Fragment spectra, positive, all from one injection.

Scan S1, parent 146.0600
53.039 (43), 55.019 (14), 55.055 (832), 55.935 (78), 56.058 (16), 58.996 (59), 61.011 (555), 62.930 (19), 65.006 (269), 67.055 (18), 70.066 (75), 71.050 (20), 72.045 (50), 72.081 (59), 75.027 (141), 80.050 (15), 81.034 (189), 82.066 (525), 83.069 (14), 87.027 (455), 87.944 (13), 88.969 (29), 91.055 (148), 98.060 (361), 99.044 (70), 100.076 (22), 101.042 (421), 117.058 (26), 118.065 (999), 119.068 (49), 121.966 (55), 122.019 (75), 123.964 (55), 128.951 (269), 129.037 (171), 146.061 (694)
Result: Ion formula probably C9H8NO+. Eluted at 4.2 min.

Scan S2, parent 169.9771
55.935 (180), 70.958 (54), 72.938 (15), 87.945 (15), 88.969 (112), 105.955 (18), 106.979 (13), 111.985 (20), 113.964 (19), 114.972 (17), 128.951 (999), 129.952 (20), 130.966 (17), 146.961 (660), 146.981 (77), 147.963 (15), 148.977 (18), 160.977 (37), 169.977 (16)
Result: Reads as inorganic or metal-containing ion. Estimated probability 0.80. Eluted at 4.5 min.

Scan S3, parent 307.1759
55.055 (124, C4H7+), 57.936 (17), 59.050 (64, C3H7O+), 69.070 (21), 70.066 (66, C4H8N+), 72.081 (36, C4H10N+), 76.022 (26), 83.086 (80, C6H11+), 84.045 (57, C4H6NO+), 86.097 (20), 89.039 (16), 97.029 (30, C5H5O2+), 114.103 (149, C5H12N3+ from *CCCCNC(=N)N), 115.087 (60, C5H11N2O+), 117.033 (117, C8H5O+), 142.185 (16), 145.028 (426, C9H5O2+), 149.059 (19), 175.079 (331), 177.055 (661, C10H9O3+ feruloyl acylium), 178.058 (19), 179.048 (26), 192.142 (22), 247.143 (22), 248.128 (38), 290.104 (29), 290.149 (86), 307.176 (999, precursor)
Result: Likely Feruloyl agmatine, COc1cc(C=CC(=O)NCCCCNC(=N)N)ccc1O (C15H22N4O3, [M+H]+). Likely class: Cinnamic acids and derivatives. Estimated probability 0.74. Eluted at 4.6 min.
Structure candidates for C15H22N4O3 [M+H]+, most likely first: Feruloyl agmatine, COc1cc(C=CC(=O)NCCCCNC(=N)N)ccc1O 0.74 | other 0.26

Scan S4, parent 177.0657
55.055 (61), 55.935 (179), 70.066 (50), 71.991 (71), 72.938 (89), 88.969 (62), 89.940 (22), 90.948 (43), 93.070 (25), 94.066 (34), 95.086 (35), 104.050 (44, C7H6N+ (loss of C2H3NO2)), 107.086 (49), 107.951 (38), 113.071 (28), 114.037 (273), 119.053 (28), 121.052 (19), 121.076 (64, C7H9N2+ (loss of C2O2)), 121.101 (62), 122.060 (119, C7H8NO+ (loss of C2HNO)), 125.961 (54), 128.951 (278), 131.060 (54, C8H7N2+ (loss of CH2O2)), 132.044 (267, C8H6NO+ (loss of CH3NO)), 135.945 (118), 146.961 (222), 148.063 (225, C8H8N2O+•), 149.024 (26), 149.071 (999, C8H9N2O+ (loss of CO)), 150.055 (101, C8H8NO2+ (loss of HCN)), 150.075 (57), 153.956 (92), 158.961 (55), 159.076 (61), 177.066 (304, precursor)
Result: C9H9N2O2+; most likely C9H8N2O2 as [M+H]+. No structure assigned. Estimated probability 0.82. Eluted at 4.6 min.
Structure candidates for C9H8N2O2 [M+H]+, most likely first: N-(5-hydroxy-1H-indol-3-yl)formamide, O=CNc1c[nH]c2ccc(O)cc12 0.38 | other 0.62

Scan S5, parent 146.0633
53.039 (73, C4H5+ (loss of C2H7NOS)), 54.035 (40, C3H4N+ (loss of C3H8OS)), 55.019 (26), 55.055 (999, C4H7+ (loss of C2H5NOS)), 55.935 (22), 56.050 (43, C3H6N+ (loss of C3H6OS)), 56.058 (23), 57.071 (15), 58.996 (59, C2H3S+ (loss of C4H9NO)), 61.011 (697, C2H5S+ (loss of C4H7NO)), 62.930 (41), 64.928 (40), 65.006 (350, CH5OS+ (loss of C5H7N)), 67.055 (47, C5H7+ (loss of CH5NOS)), 69.034 (14), 70.066 (156, C4H8N+ (loss of C2H4OS)), 71.050 (18), 72.045 (41, C3H6NO+ (loss of C3H6S)), 75.027 (169, C3H7S+ (loss of C3H5NO)), 81.034 (225, C5H5O+ (loss of CH7NS)), 82.066 (692, C5H8N+ (loss of CH4OS)), 85.011 (20), 86.991 (15), 87.027 (655, C4H7S+ (loss of C2H5NO)), 98.060 (427, C5H8NO+ (loss of CH4S)), 99.045 (38), 100.076 (41, C5H10NO+ (loss of CH2S)), 101.042 (600, C5H9S+ (loss of CH3NO)), 102.045 (16), 118.065 (52), 121.966 (129), 122.019 (110), 123.965 (103), 128.951 (90), 129.037 (191, C6H9OS+ (loss of NH3)), 146.063 (558, precursor)
Result: [M+H]+ of C6H11NOS; best candidate, uncertain: 5-methylsulfinylpentyl nitrile, C[S+]([O-])CCCCC#N. Likely class: Sulfoxides. Estimated probability 0.65. Eluted at 4.7 min.
Structure candidates for C6H11NOS [M+H]+, most likely first: 5-methylsulfinylpentyl nitrile, C[S+]([O-])CCCCC#N 0.65 | other 0.35

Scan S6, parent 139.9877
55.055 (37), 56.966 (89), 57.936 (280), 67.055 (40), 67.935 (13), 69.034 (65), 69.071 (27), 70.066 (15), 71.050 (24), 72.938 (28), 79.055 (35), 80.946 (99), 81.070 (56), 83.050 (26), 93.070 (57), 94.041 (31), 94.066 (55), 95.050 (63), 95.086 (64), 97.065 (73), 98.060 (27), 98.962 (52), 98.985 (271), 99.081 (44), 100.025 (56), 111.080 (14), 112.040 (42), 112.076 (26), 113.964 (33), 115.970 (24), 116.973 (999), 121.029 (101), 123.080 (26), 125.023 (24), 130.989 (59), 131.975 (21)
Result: No formula scored well. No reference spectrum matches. Eluted at 4.7 min.

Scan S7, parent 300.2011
55.935 (15), 57.071 (18), 69.071 (29), 70.066 (16), 72.938 (14), 73.047 (17), 81.070 (37), 81.092 (15), 83.086 (16), 84.081 (16), 85.029 (126, C4H5O2+), 86.097 (21), 89.060 (734, C4H9O2+ from *CCOCCO), 90.064 (18), 102.092 (57), 121.029 (107, C7H5O2+), 123.117 (30), 133.086 (532, C6H13O3+ from *CCOCCOCCO), 138.055 (23), 139.039 (180, C7H7O3+), 170.199 (15), 177.112 (185), 193.139 (58), 194.247 (14), 202.108 (19), 213.008 (35), 239.149 (25), 253.882 (28), 255.113 (92), 268.001 (15), 276.898 (31), 283.175 (999, C12H27O7+ (loss of NH3)), 284.178 (70)
Result: Likely Hexaethylene glycol, OCCOCCOCCOCCOCCOCCO (C12H26O7, [M+NH4]+). Likely class: Organooxygen compounds. Estimated probability 0.90. Eluted at 4.7 min.
Structure candidates for C12H26O7 [M+NH4]+, most likely first: Hexaethylene glycol, OCCOCCOCCOCCOCCOCCO 0.90 | other 0.10

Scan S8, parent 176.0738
55.935 (141), 65.006 (73, CH5OS+), 67.055 (23), 69.071 (999, C5H9+), 70.066 (439, C4H8N+), 70.959 (15), 72.938 (47), 84.081 (72, C5H10N+ (loss of C2H4O2S)), 88.022 (31), 88.969 (57, C2HO2S+ (loss of C5H13N)), 89.940 (19), 90.948 (30), 95.086 (17), 98.984 (20), 107.086 (18), 107.951 (24), 112.076 (568, C6H10NO+ (loss of CH4OS)), 113.071 (257), 114.055 (44, C5H8NO2+ (loss of C2H6S)), 115.087 (68), 116.071 (43, C5H10NO2+ (loss of C2H4S)), 121.101 (25), 125.961 (49), 128.951 (225), 130.032 (25), 133.068 (126, C6H13OS+ (loss of HNCO)), 135.945 (82), 145.028 (14), 146.961 (183), 149.024 (28), 153.956 (78), 158.961 (38), 159.076 (545), 160.080 (21), 160.977 (20), 176.074 (280, precursor)
Result: Ion formula probably C7H14NO2S+. Estimated probability 0.53. Eluted at 4.8 min.
Structure candidates for C7H13NO2S [M+H]+, most likely first: C[S+]([O-])CCCCCN=C=O (in silico) 0.09 | (5-imino-5-methoxypent-1-enyl)-methyl-oxidosulfanium, COC(=N)CCC=C[S+](C)[O-] 0.05 | other 0.86

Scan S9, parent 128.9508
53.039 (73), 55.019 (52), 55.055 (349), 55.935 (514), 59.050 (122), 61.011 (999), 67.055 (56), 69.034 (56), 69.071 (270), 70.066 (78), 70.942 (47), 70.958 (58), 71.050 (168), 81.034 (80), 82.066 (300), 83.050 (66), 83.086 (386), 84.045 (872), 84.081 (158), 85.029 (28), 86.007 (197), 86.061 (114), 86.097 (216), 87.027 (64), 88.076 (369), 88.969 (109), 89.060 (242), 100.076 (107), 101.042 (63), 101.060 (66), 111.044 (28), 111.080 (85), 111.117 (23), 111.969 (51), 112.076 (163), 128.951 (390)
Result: No formula scored well. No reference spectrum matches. Eluted at 4.9 min.

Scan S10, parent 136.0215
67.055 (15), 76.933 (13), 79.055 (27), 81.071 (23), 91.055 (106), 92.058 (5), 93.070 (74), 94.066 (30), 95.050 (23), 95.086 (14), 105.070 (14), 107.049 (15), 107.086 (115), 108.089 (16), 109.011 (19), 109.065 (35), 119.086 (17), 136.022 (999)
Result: Ion formula probably C7H6NS+. This spectrum alone may not be enough to confirm it. Eluted at 5.1 min.

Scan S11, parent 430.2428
55.019 (39, C3H3O+), 56.923 (9), 57.071 (9), 59.050 (37, C3H7O+), 67.055 (13), 81.070 (168, C6H9+), 84.081 (116, C5H10N+ tetrahydropyridinium (piperidine type)), 86.096 (9), 87.045 (51, C4H7O2+ from *CCC(=O)OC), 89.060 (36, C4H9O2+ from *CCC(=O)OC), 91.058 (14), 95.086 (14), 99.044 (260, C5H7O2+), 102.092 (102, C5H12NO+), 115.039 (161, C5H7O3+ from *C(=O)CCC(=O)OC), 123.117 (208, C9H15+), 144.044 (15), 159.065 (172, C7H11O4+ from *CCOC(=O)CCC(=O)OC), 176.092 (43, C7H14NO4+), 216.123 (812, C10H18NO4+), 217.127 (40), 242.139 (33, C12H20NO4+), 247.900 (9), 251.186 (49, C12H27O5+), 430.243 (999, precursor)
Result: Likely COC(=O)CCC(=O)OCCN1C(C)(C)CC(OC(=O)CCC(=O)OC)CC1(C)C (C21H35NO8, [M+H]+). Likely class: Carboxylic acids and derivatives. Estimated probability 0.76. Eluted at 5.1 min.
Structure candidates for C21H35NO8 [M+H]+, most likely first: COC(=O)CCC(=O)OCCN1C(C)(C)CC(OC(=O)CCC(=O)OC)CC1(C)C 0.76 | other 0.24

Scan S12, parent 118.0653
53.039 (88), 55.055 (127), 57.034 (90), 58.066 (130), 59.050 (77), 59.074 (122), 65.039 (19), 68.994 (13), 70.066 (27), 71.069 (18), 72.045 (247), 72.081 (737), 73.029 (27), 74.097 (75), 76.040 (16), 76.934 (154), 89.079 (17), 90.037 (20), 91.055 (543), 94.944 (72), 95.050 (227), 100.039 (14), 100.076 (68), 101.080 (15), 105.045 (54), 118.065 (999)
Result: Ion formula probably C8H8N+. Eluted at 5.2 min.

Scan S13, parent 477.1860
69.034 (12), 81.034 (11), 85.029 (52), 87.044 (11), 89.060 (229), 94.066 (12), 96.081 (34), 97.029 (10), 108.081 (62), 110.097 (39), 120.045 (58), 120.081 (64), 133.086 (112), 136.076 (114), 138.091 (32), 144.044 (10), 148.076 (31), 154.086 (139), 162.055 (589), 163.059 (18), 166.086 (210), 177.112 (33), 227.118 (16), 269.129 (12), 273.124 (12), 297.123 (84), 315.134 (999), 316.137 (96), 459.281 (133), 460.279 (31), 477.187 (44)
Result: Precursor loses C6H10O5 to 315.134. Tentative formulas, best first: C23H29N2O9+ (87% of fragment height). The first would be C23H28N2O9 as [M+H]+. Assuming C23H29N2O9+: assigned ions: 315.134 C17H19N2O4+, 297.123 C17H17N2O3+, 166.086 C9H12NO2+, 162.055 C9H8NO2+, 154.086 C8H12NO2+, 136.076 C8H10NO+, 133.086 C6H13O3+, 120.081 C8H10N+, 120.045 C7H6NO+, 108.081 C7H10N+, 89.060 C4H9O2+, 85.029 C4H5O2+. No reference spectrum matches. Eluted at 5.2 min.

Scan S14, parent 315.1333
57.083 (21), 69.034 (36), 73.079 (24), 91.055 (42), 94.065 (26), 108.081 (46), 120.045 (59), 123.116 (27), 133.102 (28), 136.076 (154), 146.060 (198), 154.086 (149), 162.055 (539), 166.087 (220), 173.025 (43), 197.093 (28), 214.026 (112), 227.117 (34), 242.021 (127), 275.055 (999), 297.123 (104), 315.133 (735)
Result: Precursor loses H2O to 297.123. Small ions: 166.087 C9H12NO2+, 154.086 C8H12NO2+, 136.076 C8H10NO+. Possible markers: 136.076 (tyrosine immonium). No formula scored well. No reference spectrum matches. Eluted at 5.2 min.

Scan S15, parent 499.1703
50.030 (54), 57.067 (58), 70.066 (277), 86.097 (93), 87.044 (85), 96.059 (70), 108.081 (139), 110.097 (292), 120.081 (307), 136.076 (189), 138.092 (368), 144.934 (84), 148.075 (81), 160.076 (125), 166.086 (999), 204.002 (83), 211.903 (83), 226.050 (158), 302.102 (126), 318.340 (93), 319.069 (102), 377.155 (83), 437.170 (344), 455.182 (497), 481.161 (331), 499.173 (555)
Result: Precursor loses H2O to 481.161, CO2 to 455.182. Tentative formulas, best first: C25H27N2O9+ (86% of fragment height). Assuming C25H27N2O9+: fragment formulas: 481.161 C25H25N2O8+, 455.182 C24H27N2O7+, 437.170 C24H25N2O6+, 226.050 C13H8NO3+, 166.086 C9H12NO2+, 160.076 C10H10NO+, 148.075 C9H10NO+, 138.092 C8H12NO+, 136.076 C8H10NO+, 120.081 C8H10N+, 110.097 C7H12N+, 108.081 C7H10N+, 87.044 C4H7O2+, 86.097 C5H12N+, 70.066 C4H8N+. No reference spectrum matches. Eluted at 5.2 min.

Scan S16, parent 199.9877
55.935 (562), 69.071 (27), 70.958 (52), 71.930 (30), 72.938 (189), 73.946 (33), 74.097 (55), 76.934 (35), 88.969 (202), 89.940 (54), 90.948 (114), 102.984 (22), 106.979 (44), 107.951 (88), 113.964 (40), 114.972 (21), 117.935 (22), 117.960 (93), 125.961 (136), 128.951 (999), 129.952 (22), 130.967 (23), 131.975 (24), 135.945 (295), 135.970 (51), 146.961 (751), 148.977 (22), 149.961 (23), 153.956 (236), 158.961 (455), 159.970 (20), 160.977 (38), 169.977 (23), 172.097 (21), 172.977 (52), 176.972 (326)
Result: Reads as inorganic or metal-containing ion. Estimated probability 0.80. Eluted at 5.3 min.

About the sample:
Run type: pooled QC
Data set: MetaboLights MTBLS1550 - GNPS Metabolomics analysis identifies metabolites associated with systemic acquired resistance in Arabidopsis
